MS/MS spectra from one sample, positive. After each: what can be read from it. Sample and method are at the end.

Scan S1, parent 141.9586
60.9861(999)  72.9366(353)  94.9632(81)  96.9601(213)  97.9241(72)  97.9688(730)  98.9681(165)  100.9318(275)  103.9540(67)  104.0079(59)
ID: Reads as inorganic or metal-containing ion. Estimated probability 0.80. Retention 4.5 min.

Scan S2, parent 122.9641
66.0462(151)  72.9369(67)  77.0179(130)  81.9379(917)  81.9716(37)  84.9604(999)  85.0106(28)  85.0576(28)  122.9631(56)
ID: Reads as inorganic or metal-containing ion. Estimated probability 0.80. Retention 4.8 min.

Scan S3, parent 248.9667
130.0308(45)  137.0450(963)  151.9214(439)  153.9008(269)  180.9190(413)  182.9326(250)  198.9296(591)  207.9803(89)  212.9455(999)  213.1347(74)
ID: Ion formula probably C5H6N4O2PS2+. Retention 4.5 min.

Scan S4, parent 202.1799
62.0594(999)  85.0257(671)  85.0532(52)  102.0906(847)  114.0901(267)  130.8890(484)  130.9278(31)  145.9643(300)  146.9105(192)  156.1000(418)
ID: Tentatively 4-Hydroxy-1-(2-hydroxyethyl)-2,2,6,6-tetramethylpiperidine, CC1(C)CC(O)CC(C)(C)N1CCO (C11H23NO2, [M+H]+). Retention 4.7 min.

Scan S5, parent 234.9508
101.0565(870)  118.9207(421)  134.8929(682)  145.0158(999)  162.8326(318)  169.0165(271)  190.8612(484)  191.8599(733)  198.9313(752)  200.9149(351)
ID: Reads as inorganic or metal-containing ion. Estimated probability 0.65. Retention 4.7 min.

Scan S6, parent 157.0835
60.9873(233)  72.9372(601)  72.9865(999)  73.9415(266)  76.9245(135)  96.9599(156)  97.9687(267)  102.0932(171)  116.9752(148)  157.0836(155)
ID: Reads as inorganic or metal-containing ion. This scan alone may not settle the call. Estimated probability 0.78. Retention 4.8 min.

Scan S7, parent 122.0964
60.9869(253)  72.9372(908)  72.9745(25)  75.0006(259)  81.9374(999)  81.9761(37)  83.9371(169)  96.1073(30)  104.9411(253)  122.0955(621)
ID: Ion formula probably C8H12N+. Much of the strong signal is not assigned to this ion. Retention 4.5 min.

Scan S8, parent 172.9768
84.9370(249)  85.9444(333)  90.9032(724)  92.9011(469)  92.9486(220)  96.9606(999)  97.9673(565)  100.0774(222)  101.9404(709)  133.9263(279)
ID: Reads as inorganic or metal-containing ion. Estimated probability 0.65. Retention 4.5 min.

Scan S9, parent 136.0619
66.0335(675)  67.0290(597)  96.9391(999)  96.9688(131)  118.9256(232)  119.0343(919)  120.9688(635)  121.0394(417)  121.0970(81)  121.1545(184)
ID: Composition C5H6N5+; not identified further. Retention 4.7 min.

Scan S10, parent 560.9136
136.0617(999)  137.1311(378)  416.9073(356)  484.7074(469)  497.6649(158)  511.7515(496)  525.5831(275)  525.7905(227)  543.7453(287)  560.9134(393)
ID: Reads as inorganic or metal-containing ion. Estimated probability 0.65. Retention 4.8 min.

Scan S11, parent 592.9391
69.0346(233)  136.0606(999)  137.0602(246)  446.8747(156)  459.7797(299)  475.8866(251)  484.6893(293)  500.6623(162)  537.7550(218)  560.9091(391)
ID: Reads as inorganic or metal-containing ion. Estimated probability 0.65. Retention 4.7 min.

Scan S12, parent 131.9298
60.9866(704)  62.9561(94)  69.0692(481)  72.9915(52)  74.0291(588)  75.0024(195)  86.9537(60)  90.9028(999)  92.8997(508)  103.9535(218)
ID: Reads as inorganic or metal-containing ion. Estimated probability 0.65. Retention 4.7 min.

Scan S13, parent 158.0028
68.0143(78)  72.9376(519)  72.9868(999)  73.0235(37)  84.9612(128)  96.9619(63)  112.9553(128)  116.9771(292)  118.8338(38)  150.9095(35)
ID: Reads as inorganic or metal-containing ion. Estimated probability 0.80. Retention 4.7 min.

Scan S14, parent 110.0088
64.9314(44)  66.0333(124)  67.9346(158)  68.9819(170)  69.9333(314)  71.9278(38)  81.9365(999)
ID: Reads as inorganic or metal-containing ion. This scan alone may not settle the call. Estimated probability 0.78. Retention 4.7 min.

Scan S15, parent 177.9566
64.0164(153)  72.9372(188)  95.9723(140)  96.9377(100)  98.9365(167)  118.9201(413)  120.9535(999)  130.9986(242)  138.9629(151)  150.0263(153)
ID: Reads as inorganic or metal-containing ion. Estimated probability 0.65. Retention 4.8 min.

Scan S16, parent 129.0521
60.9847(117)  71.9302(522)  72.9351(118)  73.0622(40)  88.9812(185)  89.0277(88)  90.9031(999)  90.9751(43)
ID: Reads as inorganic or metal-containing ion. Estimated probability 0.80. Retention 4.8 min.

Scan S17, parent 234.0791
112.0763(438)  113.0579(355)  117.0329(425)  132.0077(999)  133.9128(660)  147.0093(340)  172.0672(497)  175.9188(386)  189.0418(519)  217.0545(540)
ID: Ion formula probably C9H16NO4S+. This scan alone may not settle the call. Much of the strong signal is not assigned to this ion. Retention 5.0 min.

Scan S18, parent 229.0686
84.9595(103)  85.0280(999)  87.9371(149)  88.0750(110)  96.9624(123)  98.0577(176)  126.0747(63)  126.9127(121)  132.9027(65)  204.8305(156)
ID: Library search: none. No formula scored well. Low-mass fragments fit 85.0280 C4H5O2+. Retention 4.6 min.

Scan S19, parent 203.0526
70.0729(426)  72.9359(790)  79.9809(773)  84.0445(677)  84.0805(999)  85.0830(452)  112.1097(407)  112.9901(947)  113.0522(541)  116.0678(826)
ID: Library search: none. No formula scored well. Low-mass fragments fit 84.0445 C4H6NO+. Retention 4.8 min.

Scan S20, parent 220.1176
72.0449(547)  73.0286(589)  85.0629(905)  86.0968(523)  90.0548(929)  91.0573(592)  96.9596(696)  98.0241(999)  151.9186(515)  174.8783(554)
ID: Tentatively pantothenic acid, CC(C)(CO)C(O)C(=O)NCCC(=O)O (C9H17NO5, [M+H]+). Much of the strong signal is not assigned to this ion. Retention 4.9 min.

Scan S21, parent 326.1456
115.0399(108) [C5H7O3+]  124.0488(386)  136.0588(313)  139.9776(99)  173.0000(147)  178.0688(72)  194.1045(999) [C8H12N5O+ (C5H8O4 lost)]  241.8448(110)  272.9094(87)  290.3273(255)
ID: C13H20N5O5+; most likely C13H19N5O5 as [M+H]+. No structure assigned. Likely class: Purine nucleosides. This scan alone may not settle the call. Estimated probability 0.79. Retention 4.5 min.
Possible structures for C13H19N5O5 [M+H]+ (probability): OCCCNc1ncnc2c1ncn2C1OC(CO)C(O)C1O: 0.09; CC(CO)Nc1ncnc2c1ncn2C1OC(CO)C(O)C1O: 0.09; CC(O)CNc1ncnc2c1ncn2C1OC(CO)C(O)C1O: 0.03; something else: 0.79

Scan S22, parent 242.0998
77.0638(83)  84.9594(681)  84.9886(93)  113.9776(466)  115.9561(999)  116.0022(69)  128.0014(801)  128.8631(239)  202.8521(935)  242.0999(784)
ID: Composition C9H17NNaO5+; not identified further. Another ion of the same compound would help confirm this. Much of the strong signal is not assigned to this ion. Retention 4.9 min.

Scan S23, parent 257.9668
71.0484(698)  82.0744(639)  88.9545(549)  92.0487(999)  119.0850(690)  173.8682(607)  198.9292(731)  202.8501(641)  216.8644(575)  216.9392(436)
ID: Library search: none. No formula scored well. Retention 4.9 min.

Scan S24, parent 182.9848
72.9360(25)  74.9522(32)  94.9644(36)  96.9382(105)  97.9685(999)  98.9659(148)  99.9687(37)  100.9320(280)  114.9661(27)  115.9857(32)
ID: Reads as inorganic or metal-containing ion. Estimated probability 0.80. Retention 4.7 min.

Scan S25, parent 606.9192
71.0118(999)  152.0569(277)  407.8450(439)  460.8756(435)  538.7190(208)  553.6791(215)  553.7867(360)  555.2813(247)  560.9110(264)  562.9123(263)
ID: Reads as inorganic or metal-containing ion. Estimated probability 0.65. Retention 4.6 min.

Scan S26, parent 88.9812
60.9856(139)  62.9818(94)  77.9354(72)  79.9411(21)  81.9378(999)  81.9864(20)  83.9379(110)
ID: Reads as inorganic or metal-containing ion. Estimated probability 0.80. Retention 4.9 min.

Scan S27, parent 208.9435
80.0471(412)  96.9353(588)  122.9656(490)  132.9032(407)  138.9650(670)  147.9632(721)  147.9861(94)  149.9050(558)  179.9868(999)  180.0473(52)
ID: Reads as inorganic or metal-containing ion. Estimated probability 0.65. Retention 5.0 min.

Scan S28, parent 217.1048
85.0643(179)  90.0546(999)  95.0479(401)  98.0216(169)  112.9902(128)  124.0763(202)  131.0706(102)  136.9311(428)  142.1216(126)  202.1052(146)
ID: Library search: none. No formula scored well. Low-mass fragments fit 124.0763 C7H10NO+. Retention 5.0 min.

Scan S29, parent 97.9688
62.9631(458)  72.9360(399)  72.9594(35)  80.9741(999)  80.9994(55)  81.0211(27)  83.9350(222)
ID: Reads as inorganic or metal-containing ion. This scan alone may not settle the call. Estimated probability 0.78. Retention 4.6 min.

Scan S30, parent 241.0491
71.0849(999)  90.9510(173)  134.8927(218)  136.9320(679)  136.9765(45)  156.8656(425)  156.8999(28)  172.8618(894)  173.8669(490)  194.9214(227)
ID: Reads as inorganic or metal-containing ion. Estimated probability 0.65. Retention 4.6 min.

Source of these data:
Source: Homo sapiens
Instrument: 6540 Q-TOF LC/MS
Treatment: anti-CD3/CD28 antibodies
Time: 16 h
Material: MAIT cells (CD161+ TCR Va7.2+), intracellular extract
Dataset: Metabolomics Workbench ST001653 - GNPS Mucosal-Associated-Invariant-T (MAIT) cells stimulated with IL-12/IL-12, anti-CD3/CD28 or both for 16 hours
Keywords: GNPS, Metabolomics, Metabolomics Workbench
